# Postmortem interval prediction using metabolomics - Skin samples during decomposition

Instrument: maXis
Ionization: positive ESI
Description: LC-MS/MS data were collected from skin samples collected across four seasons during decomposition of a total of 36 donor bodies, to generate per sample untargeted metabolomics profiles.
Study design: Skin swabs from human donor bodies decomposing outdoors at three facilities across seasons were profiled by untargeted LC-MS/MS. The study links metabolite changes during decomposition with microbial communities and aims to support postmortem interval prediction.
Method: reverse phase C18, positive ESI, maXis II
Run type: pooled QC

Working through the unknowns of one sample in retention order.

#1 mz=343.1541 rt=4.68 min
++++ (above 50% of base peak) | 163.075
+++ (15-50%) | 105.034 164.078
Tentatively Di(propylene glycol) dibenzoate, CC(COCC(C)OC(=O)c1ccccc1)OC(=O)c1ccccc1 (C20H22O5, [M+H]+). This scan alone may not settle the call.
Candidates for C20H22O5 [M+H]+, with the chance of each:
Di(propylene glycol) dibenzoate, CC(COCC(C)OC(=O)c1ccccc1)OC(=O)c1ccccc1 (0.56)
2-(2-benzoyloxypropoxy)propyl benzoate, CC(COC(=O)c1ccccc1)OCC(C)OC(=O)c1ccccc1 (0.07)
3-(3-benzoyloxypropoxy)propyl benzoate, O=C(OCCCOCCCOC(=O)c1ccccc1)c1ccccc1 (0.05)
other (0.32)
Annotated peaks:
163.075 = C10H11O2+
105.034 = C7H5O+

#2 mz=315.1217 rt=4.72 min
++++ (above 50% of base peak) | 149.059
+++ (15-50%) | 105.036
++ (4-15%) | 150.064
[M+H]+ of C18H18O5, probably Diethylene glycol dibenzoate, O=C(OCCOCCOC(=O)c1ccccc1)c1ccccc1. This scan alone may not settle the call.
Candidates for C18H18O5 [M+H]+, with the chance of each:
Diethylene glycol dibenzoate, O=C(OCCOCCOC(=O)c1ccccc1)c1ccccc1 (0.87)
other (0.13)
Annotated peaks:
149.059 = C9H9O2+

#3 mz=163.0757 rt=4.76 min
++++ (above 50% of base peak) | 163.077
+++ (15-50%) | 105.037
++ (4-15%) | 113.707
Composition C10H11O2+; not identified further. This scan alone may not settle the call.

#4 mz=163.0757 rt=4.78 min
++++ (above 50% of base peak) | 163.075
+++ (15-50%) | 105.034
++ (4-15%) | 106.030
Ion C10H11O2+, likely [M+H]+ of C10H10O2; structure open. This scan alone may not settle the call.
Candidates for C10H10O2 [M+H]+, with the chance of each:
Benzoylacetone, CC(=O)CC(=O)c1ccccc1 (0.28)
Allyl benzoate, C=CCOC(=O)c1ccccc1 (0.07)
[6-(2-methoxyethenyl)cyclohexa-2,4-dien-1-ylidene]methanone, COC=CC1C=CC=CC1=C=O (0.07)
other (0.58)
Annotated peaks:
163.075 = precursor
105.034 = C7H5O+ loss of C3H6O

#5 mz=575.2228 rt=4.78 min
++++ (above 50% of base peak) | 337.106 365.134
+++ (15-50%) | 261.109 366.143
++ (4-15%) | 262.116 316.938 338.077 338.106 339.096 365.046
Ion C31H36NaO9+, likely [M+Na]+ of C31H36O9; structure open.
Annotated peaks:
365.134 = C20H22NaO5+
339.096 = C21H16NaO3+
261.109 = C13H18NaO4+

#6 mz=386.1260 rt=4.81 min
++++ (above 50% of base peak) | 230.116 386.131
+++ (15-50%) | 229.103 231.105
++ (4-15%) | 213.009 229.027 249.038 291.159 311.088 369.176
Tentative composition C18H20N5O3S+. This spectrum alone may not be enough to confirm it.
Annotated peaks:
386.131 = precursor
311.088 = C17H15N2O2S+ loss of CH5N3O
291.159 = C18H19N4+ loss of HNO3S
213.009 = C6H5N4O3S+

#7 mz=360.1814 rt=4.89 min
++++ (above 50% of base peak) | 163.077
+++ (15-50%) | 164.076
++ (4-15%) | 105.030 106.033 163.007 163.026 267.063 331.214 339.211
Composition C20H26NO5+; not identified further. This scan alone may not settle the call.
Annotated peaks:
163.077 = C10H11O2+

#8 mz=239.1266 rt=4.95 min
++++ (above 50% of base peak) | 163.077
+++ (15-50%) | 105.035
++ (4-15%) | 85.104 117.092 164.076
Ion C13H19O4+, likely [M+H]+ of C13H18O4; structure open. Class: Benzene and substituted derivatives. This scan alone may not settle the call.
Annotated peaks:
163.077 = C10H11O2+ loss of C3H8O2
117.092 = C6H13O2+
105.035 = C7H5O+

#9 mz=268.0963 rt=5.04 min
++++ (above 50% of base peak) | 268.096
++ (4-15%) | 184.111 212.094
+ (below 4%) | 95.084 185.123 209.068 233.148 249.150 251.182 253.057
Composition C16H14NO3+; not identified further. This scan alone may not settle the call.

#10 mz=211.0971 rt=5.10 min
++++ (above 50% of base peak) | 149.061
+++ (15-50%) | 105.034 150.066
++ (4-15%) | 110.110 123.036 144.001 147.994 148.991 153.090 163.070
[M+H]+ of C11H14O4, probably 2-(2-Hydroxyethoxy)ethyl benzoate, O=C(OCCOCCO)c1ccccc1. Class: Benzene and substituted derivatives.
Candidates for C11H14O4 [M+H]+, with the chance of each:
2-(2-Hydroxyethoxy)ethyl benzoate, O=C(OCCOCCO)c1ccccc1 (0.73)
other (0.27)
Annotated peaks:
153.090 = C9H13O2+ loss of C2H2O2
149.061 = C9H9O2+ loss of C2H6O2
105.034 = C7H5O+ benzoyl

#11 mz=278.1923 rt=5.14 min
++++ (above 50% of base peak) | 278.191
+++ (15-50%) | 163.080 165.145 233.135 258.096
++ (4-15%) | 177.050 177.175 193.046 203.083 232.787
Tentative composition C20H24N+. This scan alone may not settle the call.

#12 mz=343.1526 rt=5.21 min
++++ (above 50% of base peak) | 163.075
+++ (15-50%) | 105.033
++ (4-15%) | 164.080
Tentatively Di(propylene glycol) dibenzoate, CC(COCC(C)OC(=O)c1ccccc1)OC(=O)c1ccccc1 or a related isomer (C20H22O5, [M+H]+). This scan alone may not settle the call.
Candidates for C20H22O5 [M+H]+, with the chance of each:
Di(propylene glycol) dibenzoate, CC(COCC(C)OC(=O)c1ccccc1)OC(=O)c1ccccc1 (0.38)
2-(2-benzoyloxypropoxy)propyl benzoate, CC(COC(=O)c1ccccc1)OCC(C)OC(=O)c1ccccc1 (0.04)
other (0.58)
Annotated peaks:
163.075 = C10H11O2+
105.033 = C7H5O+

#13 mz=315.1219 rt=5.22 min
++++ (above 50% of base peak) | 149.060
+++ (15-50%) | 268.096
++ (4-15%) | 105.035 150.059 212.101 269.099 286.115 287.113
Tentatively Diethylene glycol dibenzoate, O=C(OCCOCCOC(=O)c1ccccc1)c1ccccc1 (C18H18O5, [M+H]+).
Candidates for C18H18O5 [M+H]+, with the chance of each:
Diethylene glycol dibenzoate, O=C(OCCOCCOC(=O)c1ccccc1)c1ccccc1 (0.63)
other (0.37)
Annotated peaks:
149.060 = C9H9O2+
105.035 = C7H5O+

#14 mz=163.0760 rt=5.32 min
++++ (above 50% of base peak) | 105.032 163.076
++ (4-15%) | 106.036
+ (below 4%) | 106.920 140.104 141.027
Tentative composition C10H11O2+.
Candidates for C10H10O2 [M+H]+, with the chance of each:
Allyl benzoate, C=CCOC(=O)c1ccccc1 (0.28)
Benzoylacetone, CC(=O)CC(=O)c1ccccc1 (0.03)
other (0.69)
Annotated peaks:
163.076 = precursor
105.032 = C7H5O+ loss of C3H6O

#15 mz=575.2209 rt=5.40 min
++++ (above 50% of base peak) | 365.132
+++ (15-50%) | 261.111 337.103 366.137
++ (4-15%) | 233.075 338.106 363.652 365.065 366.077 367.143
Ion C31H36NaO9+, likely [M+Na]+ of C31H36O9; structure open.
Annotated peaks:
367.143 = C18H23O8+
365.132 = C20H22NaO5+
337.103 = C18H18NaO5+
